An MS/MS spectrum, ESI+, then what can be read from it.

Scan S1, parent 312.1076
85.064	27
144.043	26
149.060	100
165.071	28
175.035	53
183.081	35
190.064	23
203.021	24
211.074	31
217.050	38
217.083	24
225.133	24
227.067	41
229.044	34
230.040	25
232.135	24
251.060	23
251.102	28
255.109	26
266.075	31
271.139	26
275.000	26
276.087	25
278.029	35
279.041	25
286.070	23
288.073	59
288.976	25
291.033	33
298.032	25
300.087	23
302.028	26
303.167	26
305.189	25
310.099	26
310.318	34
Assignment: Mass differences fit 2 H2O to 276.087. By mass alone: 85.064 C5H9O+. Eluted at 7.9 min.

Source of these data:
Organism: Citrus sinensis
Acquired on: maXis 4G
Preparation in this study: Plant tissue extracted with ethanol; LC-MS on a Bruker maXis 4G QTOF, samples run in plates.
This injection: genotype: rootstock: Sour Orange; material: Roots; health: Survivor; hlb disease rating: 2; strain: Parson Brown
Data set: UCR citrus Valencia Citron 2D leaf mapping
